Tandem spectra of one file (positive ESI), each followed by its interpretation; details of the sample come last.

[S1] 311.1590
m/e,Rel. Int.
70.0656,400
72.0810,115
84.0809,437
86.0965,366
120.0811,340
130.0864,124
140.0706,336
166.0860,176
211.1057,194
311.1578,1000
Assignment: Small ions: 140.0706 C7H10NO2+, 130.0864 C6H12NO2+, 120.0811 C8H10N+, 86.0965 C5H12N+, 84.0809 C5H10N+, 72.0810 C4H10N+, 70.0656 C4H8N+. Often a marker: 120.0811 (phenylalanine immonium), 86.0965 (leucine or isoleucine immonium), 84.0809 (lysine or pipecolate immonium); isomers are possible. Ranked ion formulas (unconfirmed): C15H23N2O5+ 0.12. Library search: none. RT = 47 s

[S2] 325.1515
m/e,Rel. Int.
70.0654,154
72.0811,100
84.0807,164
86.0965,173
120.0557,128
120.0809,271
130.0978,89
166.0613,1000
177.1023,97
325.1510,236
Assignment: Tentative composition C14H21N4O5+. Likely class: Carboxylic acids and derivatives. Confidence 0.66. RT = 48 s.
Fragment ions: 325.1510: precursor; 177.1023: C10H13N2O+; 166.0613: C7H8N3O2+; 130.0978: C5H12N3O+; 120.0809: C8H10N+; 120.0557: C6H6N3+; 86.0965: C5H12N+; 84.0807: C5H10N+; 72.0811: C4H10N+; 70.0654: C4H8N+

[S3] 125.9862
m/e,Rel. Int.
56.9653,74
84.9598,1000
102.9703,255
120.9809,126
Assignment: Probably not a sample metabolite as such: calcium adduct ion, CaC3H4NO2+. Confidence 0.65. RT = 49 s

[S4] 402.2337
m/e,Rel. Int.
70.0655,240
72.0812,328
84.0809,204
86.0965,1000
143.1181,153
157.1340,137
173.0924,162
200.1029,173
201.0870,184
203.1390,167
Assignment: Small ions: 173.0924 C7H13N2O3+, 157.1340 C8H17N2O+, 143.1181 C7H15N2O+, 86.0965 C5H12N+, 84.0809 C5H10N+, 72.0812 C4H10N+, 70.0655 C4H8N+. Often a marker: 86.0965 (leucine or isoleucine immonium), 84.0809 (lysine or pipecolate immonium), 70.0655 (proline immonium); isomers are possible. Formula: undetermined. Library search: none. RT = 50 s

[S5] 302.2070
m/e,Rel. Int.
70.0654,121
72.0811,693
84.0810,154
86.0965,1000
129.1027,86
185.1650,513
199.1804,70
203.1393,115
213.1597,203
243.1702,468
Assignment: Tentative composition C14H28N3O4+. Confidence 0.63. RT = 50 s.
Possible structures for C14H27N3O4 [M+H]+ (probability): Leu-Val-Ala, CC(C)CC(N)C(=O)NC(C(=O)NC(C)C(=O)O)C(C)C: 0.09; Leu-Ala-Val, CC(C)CC(N)C(=O)NC(C)C(=O)NC(C(=O)O)C(C)C: 0.08; Ile-Val-Ala, CCC(C)C(N)C(=O)NC(C(=O)NC(C)C(=O)O)C(C)C: 0.06; Val-Leu-Ala, CC(C)CC(NC(=O)C(N)C(C)C)C(=O)NC(C)C(=O)O: 0.06; Val-Ile-Ala, CCC(C)C(NC(=O)C(N)C(C)C)C(=O)NC(C)C(=O)O: 0.06; something else: 0.65
Fragment ions: 243.1702: C12H23N2O3+ loss of C2H5NO; 213.1597: C11H21N2O2+ loss of C3H7NO2; 203.1393: C9H19N2O3+ loss of C5H9NO; 199.1804: C11H23N2O+; 185.1650: C10H21N2O+; 129.1027: C6H13N2O+; 86.0965: C5H12N+; 84.0810: C5H10N+; 72.0811: C4H10N+; 70.0654: C4H8N+

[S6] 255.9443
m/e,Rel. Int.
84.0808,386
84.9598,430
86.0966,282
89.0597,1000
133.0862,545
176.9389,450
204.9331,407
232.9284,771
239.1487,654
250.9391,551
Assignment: Reads as inorganic or metal-containing ion. Confidence 0.80. RT = 50 s

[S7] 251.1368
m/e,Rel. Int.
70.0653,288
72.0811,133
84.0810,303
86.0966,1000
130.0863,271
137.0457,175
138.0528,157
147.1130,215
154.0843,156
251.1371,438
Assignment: C11H20N2NaO3+; most likely C11H20N2O3 as [M+Na]+. No structure assigned. Another ion of the same compound would help confirm this. Confidence 0.81. RT = 52 s.
Fragment ions: 251.1371: precursor; 154.0843: C6H13NNaO2+ loss of C5H7NO; 147.1130: C6H15N2O2+; 138.0528: C5H9NNaO2+; 130.0863: C6H12NO2+; 86.0966: C5H12N+; 84.0810: C5H10N+; 72.0811: C4H10N+; 70.0653: C4H8N+

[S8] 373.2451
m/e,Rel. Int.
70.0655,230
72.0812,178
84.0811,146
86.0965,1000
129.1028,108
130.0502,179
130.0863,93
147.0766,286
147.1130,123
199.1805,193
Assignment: Tentatively Ile-Ile-Gln, CCC(C)C(N)C(=O)NC(C(=O)NC(CCC(N)=O)C(=O)O)C(C)CC or a related isomer (C17H32N4O5, [M+H]+). Confidence 0.52. RT = 53 s.
Possible structures for C17H32N4O5 [M+H]+ (probability): Ile-Ile-Gln, CCC(C)C(N)C(=O)NC(C(=O)NC(CCC(N)=O)C(=O)O)C(C)CC: 0.12; Ile-Leu-Gln, CCC(C)C(N)C(=O)NC(CC(C)C)C(=O)NC(CCC(N)=O)C(=O)O: 0.04; Leu-Leu-Gln, CC(C)CC(N)C(=O)NC(CC(C)C)C(=O)NC(CCC(N)=O)C(=O)O: 0.03; something else: 0.81
Fragment ions: 199.1805: C11H23N2O+; 147.1130: C6H15N2O2+; 147.0766: C5H11N2O3+; 130.0863: C6H12NO2+; 130.0502: C5H8NO3+; 129.1028: C6H13N2O+; 86.0965: C5H12N+; 84.0811: C5H10N+; 72.0812: C4H10N+; 70.0655: C4H8N+

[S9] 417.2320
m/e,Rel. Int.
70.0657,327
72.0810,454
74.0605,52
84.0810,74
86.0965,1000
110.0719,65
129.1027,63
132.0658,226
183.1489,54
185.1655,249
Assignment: Tentative composition C18H33N4O7+. Confidence 0.66. RT = 54 s.
Fragment ions: 185.1655: C10H21N2O+; 183.1489: C10H19N2O+; 132.0658: C5H10NO3+; 129.1027: C6H13N2O+; 110.0719: C5H8N3+; 86.0965: C5H12N+; 84.0810: C5H10N+; 74.0605: C3H8NO+; 72.0810: C4H10N+; 70.0657: C4H8N+

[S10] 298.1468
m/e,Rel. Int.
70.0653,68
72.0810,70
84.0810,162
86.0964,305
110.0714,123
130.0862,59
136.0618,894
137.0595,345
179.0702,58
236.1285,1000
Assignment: Small ions: 130.0862 C6H12NO2+, 110.0714 C5H8N3+, 86.0964 C5H12N+, 84.0810 C5H10N+, 72.0810 C4H10N+, 70.0653 C4H8N+. Often a marker: 86.0964 (leucine or isoleucine immonium), 84.0810 (lysine or pipecolate immonium); isomers are possible. Formula: undetermined. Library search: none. RT = 54 s

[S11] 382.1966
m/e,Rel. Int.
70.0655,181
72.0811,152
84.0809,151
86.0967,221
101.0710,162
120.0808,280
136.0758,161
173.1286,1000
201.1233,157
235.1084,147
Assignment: C18H28N3O6+; most likely C18H27N3O6 as [M+H]+. No structure assigned. Likely class: Polypeptides. Confidence 0.95. RT = 54 s.
Possible structures for C18H27N3O6 [M+H]+ (probability): Ser-Leu-Tyr, CC(C)CC(NC(=O)C(N)CO)C(=O)NC(Cc1ccc(O)cc1)C(=O)O: 0.30; Ser-Ile-Tyr, CCC(C)C(NC(=O)C(N)CO)C(=O)NC(Cc1ccc(O)cc1)C(=O)O: 0.12; something else: 0.58
Fragment ions: 235.1084: C12H15N2O3+; 201.1233: C9H17N2O3+; 173.1286: C8H17N2O2+; 136.0758: C8H10NO+; 120.0808: C8H10N+; 101.0710: C4H9N2O+; 86.0967: C5H12N+; 84.0809: C5H10N+; 72.0811: C4H10N+; 70.0655: C4H8N+

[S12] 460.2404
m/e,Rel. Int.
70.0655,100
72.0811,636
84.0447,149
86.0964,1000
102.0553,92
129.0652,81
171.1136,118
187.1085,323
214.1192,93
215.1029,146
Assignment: C19H34N5O8+; most likely C19H33N5O8 as [M+H]+. No structure assigned. Confidence 0.79. RT = 55 s.
Fragment ions: 215.1029: C9H15N2O4+; 214.1192: C9H16N3O3+; 187.1085: C8H15N2O3+; 171.1136: C8H15N2O2+; 129.0652: C5H9N2O2+; 102.0553: C4H8NO2+; 86.0964: C5H12N+; 84.0447: C4H6NO+; 72.0811: C4H10N+; 70.0655: C4H8N+

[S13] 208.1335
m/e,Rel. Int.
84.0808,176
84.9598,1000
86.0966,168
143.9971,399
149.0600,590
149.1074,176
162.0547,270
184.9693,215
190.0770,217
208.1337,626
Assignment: Tentative composition C12H18NO2+. Much of the strong signal is not assigned to this ion. RT = 55 s

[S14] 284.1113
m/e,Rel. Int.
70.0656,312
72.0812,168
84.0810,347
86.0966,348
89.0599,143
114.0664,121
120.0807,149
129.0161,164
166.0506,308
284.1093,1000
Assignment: Tentative composition C11H19NNaO6+. Another ion of the same compound would help confirm this. Confidence 0.60. RT = 55 s.
Fragment ions: 284.1093: precursor; 166.0506: C8H8NO3+; 129.0161: C3H6NaO4+; 120.0807: C8H10N+; 89.0599: C4H9O2+; 86.0966: C5H12N+; 84.0810: C5H10N+; 72.0812: C4H10N+; 70.0656: C4H8N+

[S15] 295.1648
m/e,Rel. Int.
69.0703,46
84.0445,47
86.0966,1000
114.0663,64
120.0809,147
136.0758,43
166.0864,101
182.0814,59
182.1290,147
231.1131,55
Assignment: Tentatively H-Leu-Tyr-OH, CC(C)CC(N)C(=O)NC(Cc1ccc(O)cc1)C(=O)O or a related isomer (C15H22N2O4, [M+H]+). Likely class: Carboxylic acids and derivatives. Confidence 0.55. RT = 56 s.
Possible structures for C15H22N2O4 [M+H]+ (probability): H-Leu-Tyr-OH, CC(C)CC(N)C(=O)NC(Cc1ccc(O)cc1)C(=O)O: 0.55; Ile-Tyr, CCC(C)C(N)C(=O)NC(Cc1ccc(O)cc1)C(=O)O: 0.11; something else: 0.34
Fragment ions: 231.1131: C13H15N2O2+ loss of C2H8O2; 182.0814: C9H12NO3+; 166.0864: C9H12NO2+; 136.0758: C8H10NO+; 120.0809: C8H10N+; 86.0966: C5H12N+; 84.0445: C4H6NO+; 69.0703: C5H9+

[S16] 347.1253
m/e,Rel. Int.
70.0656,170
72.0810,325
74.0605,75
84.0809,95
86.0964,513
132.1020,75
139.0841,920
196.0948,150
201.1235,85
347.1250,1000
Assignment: Small ions: 132.1020 C6H14NO2+, 86.0964 C5H12N+, 84.0809 C5H10N+, 74.0605 C3H8NO+, 72.0810 C4H10N+, 70.0656 C4H8N+. Often a marker: 86.0964 (leucine or isoleucine immonium), 70.0656 (proline immonium); isomers are possible. Formula: undetermined. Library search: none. RT = 56 s

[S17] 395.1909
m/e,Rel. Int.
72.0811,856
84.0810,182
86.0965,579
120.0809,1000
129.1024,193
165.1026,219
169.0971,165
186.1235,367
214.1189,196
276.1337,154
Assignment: C18H27N4O6+; most likely C18H26N4O6 as [M+H]+. No structure assigned. A better scan would help confirm this. Confidence 0.73. RT = 57 s.
Possible structures for C18H26N4O6 [M+H]+ (probability): Val-Asn-Tyr, CC(C)C(N)C(=O)NC(CC(N)=O)C(=O)NC(Cc1ccc(O)cc1)C(=O)O: 0.23; something else: 0.77
Fragment ions: 276.1337: C14H18N3O3+; 214.1189: C9H16N3O3+; 186.1235: C8H16N3O2+; 169.0971: C8H13N2O2+; 165.1026: C9H13N2O+; 129.1024: C6H13N2O+; 120.0809: C8H10N+; 86.0965: C5H12N+; 84.0810: C5H10N+; 72.0811: C4H10N+

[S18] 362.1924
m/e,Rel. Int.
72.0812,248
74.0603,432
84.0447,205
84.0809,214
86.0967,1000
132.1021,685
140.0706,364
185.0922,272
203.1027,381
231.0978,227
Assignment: Tentatively Thr-Glu-Ile, CCC(C)C(NC(=O)C(CCC(=O)O)NC(=O)C(N)C(C)O)C(=O)O or a related isomer (C15H27N3O7, [M+H]+). Confidence 0.51. RT = 58 s.
Fragment ions: 231.0978: C9H15N2O5+; 203.1027: C8H15N2O4+; 185.0922: C8H13N2O3+; 140.0706: C7H10NO2+; 132.1021: C6H14NO2+; 86.0967: C5H12N+; 84.0809: C5H10N+; 84.0447: C4H6NO+; 74.0603: C3H8NO+; 72.0812: C4H10N+

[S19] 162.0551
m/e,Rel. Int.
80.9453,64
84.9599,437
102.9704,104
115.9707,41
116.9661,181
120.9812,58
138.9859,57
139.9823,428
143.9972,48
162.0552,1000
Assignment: Probably not a sample metabolite as such: magnesium adduct ion, MgC3H12N3OS+. Confidence 0.56. RT = 58 s

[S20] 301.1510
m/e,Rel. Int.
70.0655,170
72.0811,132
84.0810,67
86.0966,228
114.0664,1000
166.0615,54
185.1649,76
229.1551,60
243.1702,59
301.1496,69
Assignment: C12H21N4O5+; most likely C12H20N4O5 as [M+H]+. No structure assigned. Confidence 0.85. RT = 59 s.
Fragment ions: 301.1496: precursor; 229.1551: C11H21N2O3+ loss of CN2O2; 185.1649: C10H21N2O+; 166.0615: C7H8N3O2+; 114.0664: C4H8N3O+; 86.0966: C5H12N+; 84.0810: C5H10N+; 72.0811: C4H10N+; 70.0655: C4H8N+

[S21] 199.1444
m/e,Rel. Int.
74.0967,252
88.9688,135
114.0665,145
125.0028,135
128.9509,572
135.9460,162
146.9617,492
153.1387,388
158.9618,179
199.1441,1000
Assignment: Tentative composition C10H19N2O2+. The call may need more than this one scan. RT = 59 s

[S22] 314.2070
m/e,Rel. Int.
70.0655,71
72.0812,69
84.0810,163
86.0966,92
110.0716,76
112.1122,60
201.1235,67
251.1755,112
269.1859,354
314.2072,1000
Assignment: C15H28N3O4+; most likely C15H27N3O4 as [M+H]+. No structure assigned. A better scan would help confirm this. Confidence 0.82. RT = 60 s.
Fragment ions: 314.2072: precursor; 269.1859: C14H25N2O3+ loss of CH3NO; 251.1755: C14H23N2O2+ loss of CH5NO2; 201.1235: C9H17N2O3+; 112.1122: C7H14N+; 110.0716: C5H8N3+; 86.0966: C5H12N+; 84.0810: C5H10N+; 72.0812: C4H10N+; 70.0655: C4H8N+

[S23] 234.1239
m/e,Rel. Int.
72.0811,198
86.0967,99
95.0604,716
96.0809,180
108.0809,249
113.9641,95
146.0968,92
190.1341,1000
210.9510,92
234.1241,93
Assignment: Tentative composition C12H16N3O2+. Confidence 0.65. RT = 61 s.
Possible structures for C12H15N3O2 [M+H]+ (probability): Cc1ccc(C)n1C(Cc1cnc[nH]1)C(=O)O: 0.41; Cc1cc(C(=O)O)c(C)n1CCc1cnc[nH]1: 0.09; something else: 0.50
Fragment ions: 234.1241: precursor; 190.1341: C11H16N3+ loss of CO2; 146.0968: C10H12N+ loss of C2H4N2O2; 108.0809: C7H10N+; 96.0809: C6H10N+; 95.0604: C5H7N2+; 86.0967: C5H12N+; 72.0811: C4H10N+

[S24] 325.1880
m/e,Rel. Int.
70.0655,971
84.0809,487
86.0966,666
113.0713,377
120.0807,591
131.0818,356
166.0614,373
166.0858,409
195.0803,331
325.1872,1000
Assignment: Tentative composition C15H25N4O4+. Another ion of the same compound would help confirm this. Confidence 0.57. RT = 62 s.
Fragment ions: 325.1872: precursor; 166.0858: C9H12NO2+; 166.0614: C7H8N3O2+; 131.0818: C5H11N2O2+; 120.0807: C8H10N+; 113.0713: C5H9N2O+; 86.0966: C5H12N+; 84.0809: C5H10N+; 70.0655: C4H8N+

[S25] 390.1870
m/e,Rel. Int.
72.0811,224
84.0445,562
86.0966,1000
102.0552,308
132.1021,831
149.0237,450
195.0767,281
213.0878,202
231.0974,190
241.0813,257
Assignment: Tentatively Glu-Glu-Leu, CC(C)CC(NC(=O)C(CCC(=O)O)NC(=O)C(N)CCC(=O)O)C(=O)O or a related isomer (C16H27N3O8, [M+H]+). Confidence 0.52. RT = 62 s.
Possible structures for C16H27N3O8 [M+H]+ (probability): Glu-Glu-Leu, CC(C)CC(NC(=O)C(CCC(=O)O)NC(=O)C(N)CCC(=O)O)C(=O)O: 0.34; Glu-Glu-Ile, CCC(C)C(NC(=O)C(CCC(=O)O)NC(=O)C(N)CCC(=O)O)C(=O)O: 0.10; something else: 0.56
Fragment ions: 241.0813: C10H13N2O5+; 231.0974: C9H15N2O5+; 213.0878: C9H13N2O4+; 195.0767: C9H11N2O3+; 149.0237: C8H5O3+; 132.1021: C6H14NO2+; 102.0552: C4H8NO2+; 86.0966: C5H12N+; 84.0445: C4H6NO+; 72.0811: C4H10N+

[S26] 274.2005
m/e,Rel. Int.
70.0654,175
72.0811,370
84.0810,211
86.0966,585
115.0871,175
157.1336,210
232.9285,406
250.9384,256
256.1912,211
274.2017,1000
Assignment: Tentative composition C14H28NO4+. A better scan would help confirm this. Confidence 0.73. RT = 62 s.
Fragment ions: 274.2017: precursor; 256.1912: C14H26NO3+ loss of H2O; 86.0966: C5H12N+; 84.0810: C5H10N+; 72.0811: C4H10N+; 70.0654: C4H8N+

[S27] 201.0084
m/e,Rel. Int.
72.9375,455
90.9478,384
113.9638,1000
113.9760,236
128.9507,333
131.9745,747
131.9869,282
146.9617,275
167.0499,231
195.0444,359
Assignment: Reads as inorganic or metal-containing ion. Confidence 0.80. RT = 63 s

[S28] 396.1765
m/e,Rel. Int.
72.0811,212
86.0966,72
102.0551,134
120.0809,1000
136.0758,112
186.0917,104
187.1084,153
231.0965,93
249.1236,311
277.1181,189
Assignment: Tentatively Phe-Glu-Thr, CC(O)C(NC(=O)C(CCC(=O)O)NC(=O)C(N)Cc1ccccc1)C(=O)O or a related isomer (C18H25N3O7, [M+H]+). Confidence 0.52. RT = 64 s.
Possible structures for C18H25N3O7 [M+H]+ (probability): Phe-Glu-Thr, CC(O)C(NC(=O)C(CCC(=O)O)NC(=O)C(N)Cc1ccccc1)C(=O)O: 0.40; Glu-Phe-Thr, CC(O)C(NC(=O)C(Cc1ccccc1)NC(=O)C(N)CCC(=O)O)C(=O)O: 0.20; something else: 0.40
Fragment ions: 277.1181: C14H17N2O4+; 249.1236: C13H17N2O3+; 187.1084: C8H15N2O3+; 186.0917: C12H12NO+; 136.0758: C8H10NO+; 120.0809: C8H10N+; 102.0551: C4H8NO2+; 86.0966: C5H12N+; 72.0811: C4H10N+

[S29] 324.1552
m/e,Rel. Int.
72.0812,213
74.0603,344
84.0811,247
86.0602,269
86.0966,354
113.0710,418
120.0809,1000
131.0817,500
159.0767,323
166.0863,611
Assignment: Likely Ala-Ser-Phe, CC(N)C(=O)NC(CO)C(=O)NC(Cc1ccccc1)C(=O)O or a close isomer (C15H21N3O5, [M+H]+). Confidence 0.74. RT = 64 s.
Possible structures for C15H21N3O5 [M+H]+ (probability): Ala-Ser-Phe, CC(N)C(=O)NC(CO)C(=O)NC(Cc1ccccc1)C(=O)O: 0.74; something else: 0.26
Fragment ions: 166.0863: C9H12NO2+; 159.0767: C6H11N2O3+; 131.0817: C5H11N2O2+; 120.0809: C8H10N+; 113.0710: C5H9N2O+; 86.0966: C5H12N+; 86.0602: C4H8NO+; 84.0811: C5H10N+; 74.0603: C3H8NO+; 72.0812: C4H10N+

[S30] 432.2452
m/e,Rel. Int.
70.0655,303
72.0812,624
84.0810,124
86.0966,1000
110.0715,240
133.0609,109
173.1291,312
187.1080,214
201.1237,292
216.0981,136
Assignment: C18H34N5O7+; most likely C18H33N5O7 as [M+H]+. No structure assigned. A better scan would help confirm this. Confidence 0.77. RT = 64 s.
Fragment ions: 216.0981: C8H14N3O4+; 201.1237: C9H17N2O3+; 187.1080: C8H15N2O3+; 173.1291: C8H17N2O2+; 133.0609: C4H9N2O3+; 110.0715: C5H8N3+; 86.0966: C5H12N+; 84.0810: C5H10N+; 72.0812: C4H10N+; 70.0655: C4H8N+
